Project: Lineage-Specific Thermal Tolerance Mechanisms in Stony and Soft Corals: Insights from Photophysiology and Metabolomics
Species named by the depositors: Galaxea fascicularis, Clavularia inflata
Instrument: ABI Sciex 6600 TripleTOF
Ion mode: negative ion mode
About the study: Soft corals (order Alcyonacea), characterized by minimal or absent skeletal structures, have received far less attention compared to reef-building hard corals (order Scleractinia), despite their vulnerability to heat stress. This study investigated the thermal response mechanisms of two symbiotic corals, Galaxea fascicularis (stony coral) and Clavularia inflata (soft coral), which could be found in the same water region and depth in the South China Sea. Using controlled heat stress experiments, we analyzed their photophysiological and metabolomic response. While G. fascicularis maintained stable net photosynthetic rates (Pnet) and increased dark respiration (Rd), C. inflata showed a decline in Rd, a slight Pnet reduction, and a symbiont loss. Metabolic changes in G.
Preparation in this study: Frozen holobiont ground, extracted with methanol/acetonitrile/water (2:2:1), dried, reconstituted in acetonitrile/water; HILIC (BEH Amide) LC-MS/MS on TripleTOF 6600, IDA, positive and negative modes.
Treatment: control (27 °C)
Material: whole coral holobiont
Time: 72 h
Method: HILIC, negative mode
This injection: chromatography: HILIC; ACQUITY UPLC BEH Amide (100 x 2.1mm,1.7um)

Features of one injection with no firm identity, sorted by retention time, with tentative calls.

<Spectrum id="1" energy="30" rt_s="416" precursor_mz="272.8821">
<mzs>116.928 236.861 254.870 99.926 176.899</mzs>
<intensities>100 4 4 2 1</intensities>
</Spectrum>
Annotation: Reads as inorganic or metal-containing ion. This scan alone may not settle the call.

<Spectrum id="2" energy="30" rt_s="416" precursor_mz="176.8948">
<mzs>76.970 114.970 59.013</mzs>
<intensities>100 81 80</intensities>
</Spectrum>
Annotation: Reads as inorganic or metal-containing ion. This scan alone may not settle the call.

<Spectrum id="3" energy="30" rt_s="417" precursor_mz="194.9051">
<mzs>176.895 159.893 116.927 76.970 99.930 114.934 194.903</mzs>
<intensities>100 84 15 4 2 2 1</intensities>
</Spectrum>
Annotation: Reads as inorganic or metal-containing ion.

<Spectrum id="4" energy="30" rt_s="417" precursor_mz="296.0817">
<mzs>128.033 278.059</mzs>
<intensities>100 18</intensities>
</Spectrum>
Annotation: [M+Na-2H]- of C10H17N3O6; best candidate, uncertain: gamma-Glutamylglutamine, NC(=O)CCC(NC(=O)CCC(N)C(=O)O)C(=O)O. Another ion of the same compound would help confirm this.
Fragment ions: 128.033: C3H7NNaO3-

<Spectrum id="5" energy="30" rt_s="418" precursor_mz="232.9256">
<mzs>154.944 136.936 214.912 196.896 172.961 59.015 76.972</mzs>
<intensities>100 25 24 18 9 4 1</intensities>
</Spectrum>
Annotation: Reads as inorganic or metal-containing ion. The spectrum may be mixed.

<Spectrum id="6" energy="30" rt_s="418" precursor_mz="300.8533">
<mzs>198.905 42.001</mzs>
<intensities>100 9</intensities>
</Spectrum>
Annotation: Reads as inorganic or metal-containing ion. This scan alone may not settle the call. The spectrum may be mixed.

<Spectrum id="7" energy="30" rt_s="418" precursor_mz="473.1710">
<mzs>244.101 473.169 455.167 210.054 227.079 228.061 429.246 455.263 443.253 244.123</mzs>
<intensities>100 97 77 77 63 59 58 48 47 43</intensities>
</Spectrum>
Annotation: Likely formula C16H26N8O9 ([M-H]-, ion C16H25N8O9-). This scan alone may not settle the call.
Ranked candidates for C16H26N8O9 [M-H]-: 7% NCC(=O)NCC(=O)NC(CC(N)=O)C(=O)NC(CC(N)=O)C(=O)NC(CC(N)=O)C(=O)O | 5% NC(=O)CC(N)C(=O)NC(CC(N)=O)C(=O)NC(CC(N)=O)C(=O)NC(CC(N)=O)C(=O)O (in silico) | 5% NC(=O)CC(N)C(=O)NCC(=O)NCC(=O)NC(CC(N)=O)C(=O)NC(CC(N)=O)C(=O)O | 4% NCC(=O)NCC(=O)NCC(=O)NCC(=O)NCC(=O)NCC(=O)NCC(=O)NCC(=O)O | 3% NCC(=O)NCC(=O)NCC(=O)NCC(=O)NC(CC(N)=O)C(=O)NC(CC(N)=O)C(=O)O | 76% not listed
Fragment ions: 473.169: C16H25N8O9- (precursor) | 455.167: C16H23N8O8- (H2O lost) | 244.123: C12H14N5O-

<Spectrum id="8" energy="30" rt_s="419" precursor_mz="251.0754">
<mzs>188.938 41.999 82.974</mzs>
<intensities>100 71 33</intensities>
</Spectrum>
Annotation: Tentative composition C10H11N4O4-. This scan alone may not settle the call.

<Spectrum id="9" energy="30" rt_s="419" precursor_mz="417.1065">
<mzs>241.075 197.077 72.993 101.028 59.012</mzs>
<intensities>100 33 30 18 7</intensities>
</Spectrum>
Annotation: Mass differences fit C6H8O6 to 241.075. By mass alone: 72.993 C2HO3-, 59.012 C2H3O2-. The spectrum may be mixed.

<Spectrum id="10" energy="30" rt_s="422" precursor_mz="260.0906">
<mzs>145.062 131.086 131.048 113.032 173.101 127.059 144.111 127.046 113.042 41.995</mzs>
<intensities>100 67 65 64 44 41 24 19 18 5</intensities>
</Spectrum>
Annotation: Tentative composition C9H14N3O6-. This scan alone may not settle the call. The spectrum may be mixed.

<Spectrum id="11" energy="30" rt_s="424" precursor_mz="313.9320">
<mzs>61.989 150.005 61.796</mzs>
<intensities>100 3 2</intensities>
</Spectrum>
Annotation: Reads as inorganic or metal-containing ion. This scan alone may not settle the call.

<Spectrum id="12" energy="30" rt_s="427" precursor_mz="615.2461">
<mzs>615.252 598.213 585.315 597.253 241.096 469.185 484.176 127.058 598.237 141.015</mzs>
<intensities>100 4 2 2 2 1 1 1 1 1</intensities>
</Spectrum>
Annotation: Mass differences fit C6H10O4 to 469.185.

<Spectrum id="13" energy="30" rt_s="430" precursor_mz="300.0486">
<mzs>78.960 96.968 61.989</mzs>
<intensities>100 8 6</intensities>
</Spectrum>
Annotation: Likely N-Acetyl-glucosamine 1-phosphate, CC(=O)NC1C(OP(=O)(O)O)OC(CO)C(O)C1O or a close isomer (C8H16NO9P, [M-H]-).
Ranked candidates for C8H16NO9P [M-H]-: 21% N-Acetyl-glucosamine 1-phosphate, CC(=O)NC1C(OP(=O)(O)O)OC(CO)C(O)C1O | 4% CC(=O)C1(OP(=O)(O)O)OC(CO)C(O)C(O)C1N | 3% CC(=O)NC1C(O)C(CO)OC(OP(=O)(O)O)C1O | 72% not listed
Fragment ions: 96.968: H2O4P- | 78.960: O3P-

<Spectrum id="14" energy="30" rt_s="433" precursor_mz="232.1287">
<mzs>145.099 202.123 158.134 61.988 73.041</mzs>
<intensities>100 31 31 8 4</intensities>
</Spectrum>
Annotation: Likely formula C9H19N3O4 ([M-H]-, ion C9H18N3O4-). This scan alone may not settle the call.
Ranked candidates for C9H19N3O4 [M-H]-: 12% Lysinoalanine, (S,S)-, NC(CCCCNCC(N)C(=O)O)C(=O)O | 88% not listed
Fragment ions: 145.099: C6H13N2O2- (C3H5NO2 lost) | 73.041: C2H5N2O-

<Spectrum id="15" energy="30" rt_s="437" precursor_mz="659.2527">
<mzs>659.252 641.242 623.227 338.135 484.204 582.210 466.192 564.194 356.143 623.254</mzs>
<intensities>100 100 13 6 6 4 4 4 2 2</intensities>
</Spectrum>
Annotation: Likely formula C26H40N6O14 ([M-H]-, ion C26H39N6O14-).
Fragment ions: 659.252: C26H39N6O14- (precursor) | 641.242: C26H37N6O13- (H2O lost) | 623.227: C26H35N6O12- (2 H2O lost) | 582.210: C24H32N5O12- (C2H7NO2 lost)

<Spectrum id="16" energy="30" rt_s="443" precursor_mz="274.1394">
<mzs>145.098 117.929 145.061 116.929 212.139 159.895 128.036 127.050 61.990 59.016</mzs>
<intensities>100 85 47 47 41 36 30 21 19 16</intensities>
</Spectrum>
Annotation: Mass differences fit C5H7NO3 to 145.098.

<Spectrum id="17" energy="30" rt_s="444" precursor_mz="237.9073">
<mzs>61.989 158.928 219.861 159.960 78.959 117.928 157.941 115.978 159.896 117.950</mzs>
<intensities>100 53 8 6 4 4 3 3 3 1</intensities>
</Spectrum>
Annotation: Reads as inorganic or metal-containing ion.

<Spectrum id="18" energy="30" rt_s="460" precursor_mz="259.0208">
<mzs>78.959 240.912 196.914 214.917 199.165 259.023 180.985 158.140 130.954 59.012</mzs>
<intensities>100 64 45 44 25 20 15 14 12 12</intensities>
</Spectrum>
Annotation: Tentative composition C6H12O9P-. Some main peaks are unassigned, so the spectrum may be mixed. The spectrum may be mixed.

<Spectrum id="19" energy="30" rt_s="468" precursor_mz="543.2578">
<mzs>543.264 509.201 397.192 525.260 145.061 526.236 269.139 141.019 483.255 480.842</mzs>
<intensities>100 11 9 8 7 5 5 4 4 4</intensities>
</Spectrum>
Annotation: Mass differences fit NH3 to 526.236.

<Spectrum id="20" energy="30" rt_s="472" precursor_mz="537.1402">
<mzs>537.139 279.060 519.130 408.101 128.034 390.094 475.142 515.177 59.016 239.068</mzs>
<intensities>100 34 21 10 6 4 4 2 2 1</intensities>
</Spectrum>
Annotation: Likely formula C20H28N4O12 ([M+Na-2H]-, ion C20H26N4NaO12-). Another ion of the same compound would help confirm this.
Fragment ions: 537.139: C20H26N4NaO12- (precursor) | 519.130: C20H24N4NaO11- (H2O lost) | 475.142: C19H24N4NaO9- (CH2O3 lost) | 408.101: C15H19N3NaO9-

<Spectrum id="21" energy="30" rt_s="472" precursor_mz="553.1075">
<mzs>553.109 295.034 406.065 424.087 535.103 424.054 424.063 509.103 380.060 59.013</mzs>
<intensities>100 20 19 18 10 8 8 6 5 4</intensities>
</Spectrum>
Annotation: Mass differences fit C5H7NO3 to 424.063. By mass alone: 59.013 C2H3O2-.

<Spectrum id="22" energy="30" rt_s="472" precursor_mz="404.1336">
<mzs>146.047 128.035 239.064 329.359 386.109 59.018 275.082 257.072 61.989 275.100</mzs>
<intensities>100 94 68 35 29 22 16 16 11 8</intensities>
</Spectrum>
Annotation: The ion is C15H22N3O10-. This scan alone may not settle the call.
Fragment ions: 146.047: C5H8NO4- | 128.035: C5H6NO3-

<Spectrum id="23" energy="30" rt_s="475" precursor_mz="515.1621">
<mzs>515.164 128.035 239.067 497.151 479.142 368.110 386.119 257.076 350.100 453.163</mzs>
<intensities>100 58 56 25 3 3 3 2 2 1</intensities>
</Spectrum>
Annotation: Likely formula C20H28N4O12 ([M-H]-, ion C20H27N4O12-).
Ranked candidates for C20H28N4O12 [M-H]-: 13% O=C(O)CCC(NC(=O)C(CCC(=O)O)NC(=O)C(CCC(=O)O)NC(=O)C1CCC(=O)N1)C(=O)O (in silico) | 7% O=C(O)CCC1NC(=O)C(CCC(=O)O)NC(=O)C(CCC(=O)O)NC(=O)C(CCC(=O)O)NC1=O (in silico) | 80% not listed
Fragment ions: 515.164: C20H27N4O12- (precursor) | 497.151: C20H25N4O11- (H2O lost) | 479.142: C20H23N4O10- (2 H2O lost) | 386.119: C15H20N3O9- | 368.110: C15H18N3O8- | 239.067: C10H11N2O5- | 128.035: C5H6NO3-

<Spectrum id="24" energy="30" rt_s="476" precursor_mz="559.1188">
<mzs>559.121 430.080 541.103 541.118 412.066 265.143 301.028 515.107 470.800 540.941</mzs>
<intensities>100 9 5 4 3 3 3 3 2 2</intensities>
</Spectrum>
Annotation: Mass differences fit C5H7NO3 to 430.080.

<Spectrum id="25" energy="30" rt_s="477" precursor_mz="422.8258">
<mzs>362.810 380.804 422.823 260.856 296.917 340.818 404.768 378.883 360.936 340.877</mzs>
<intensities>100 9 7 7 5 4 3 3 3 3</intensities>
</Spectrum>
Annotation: Reads as inorganic or metal-containing ion. The spectrum may be mixed.

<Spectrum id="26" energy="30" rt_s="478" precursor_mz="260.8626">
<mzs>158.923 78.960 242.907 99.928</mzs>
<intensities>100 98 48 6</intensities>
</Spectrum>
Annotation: Reads as inorganic or metal-containing ion.

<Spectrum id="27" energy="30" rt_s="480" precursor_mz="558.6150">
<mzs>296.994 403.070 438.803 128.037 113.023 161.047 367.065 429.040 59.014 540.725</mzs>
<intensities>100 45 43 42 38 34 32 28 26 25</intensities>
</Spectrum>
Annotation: By mass alone: 59.014 C2H3O2-.

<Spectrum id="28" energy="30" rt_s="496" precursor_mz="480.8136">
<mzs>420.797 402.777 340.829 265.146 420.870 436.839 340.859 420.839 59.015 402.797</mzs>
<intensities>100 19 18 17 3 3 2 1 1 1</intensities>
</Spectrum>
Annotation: Reads as inorganic or metal-containing ion.

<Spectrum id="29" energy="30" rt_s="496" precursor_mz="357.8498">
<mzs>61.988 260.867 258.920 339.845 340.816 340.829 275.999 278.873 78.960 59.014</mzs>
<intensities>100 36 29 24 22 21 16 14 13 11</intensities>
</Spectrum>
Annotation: Reads as inorganic or metal-containing ion. This scan alone may not settle the call. The spectrum may be mixed.

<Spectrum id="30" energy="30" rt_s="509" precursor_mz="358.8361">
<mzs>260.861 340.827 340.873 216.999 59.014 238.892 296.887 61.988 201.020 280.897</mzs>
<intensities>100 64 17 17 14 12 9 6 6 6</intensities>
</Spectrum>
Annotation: Reads as inorganic or metal-containing ion.

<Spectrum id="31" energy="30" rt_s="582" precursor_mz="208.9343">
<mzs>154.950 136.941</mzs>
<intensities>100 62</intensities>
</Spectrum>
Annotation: Reads as inorganic or metal-containing ion. This scan alone may not settle the call.

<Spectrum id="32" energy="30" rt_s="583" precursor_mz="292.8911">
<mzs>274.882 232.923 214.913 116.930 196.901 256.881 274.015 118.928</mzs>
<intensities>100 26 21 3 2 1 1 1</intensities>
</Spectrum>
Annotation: Reads as inorganic or metal-containing ion.

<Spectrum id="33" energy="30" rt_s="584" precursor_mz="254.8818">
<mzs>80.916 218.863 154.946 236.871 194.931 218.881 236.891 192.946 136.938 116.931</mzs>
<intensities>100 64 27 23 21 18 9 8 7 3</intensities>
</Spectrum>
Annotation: Reads as inorganic or metal-containing ion. The spectrum may be mixed.

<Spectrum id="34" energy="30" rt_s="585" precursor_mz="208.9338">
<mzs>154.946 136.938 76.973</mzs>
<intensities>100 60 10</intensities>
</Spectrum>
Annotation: Reads as inorganic or metal-containing ion. This scan alone may not settle the call.
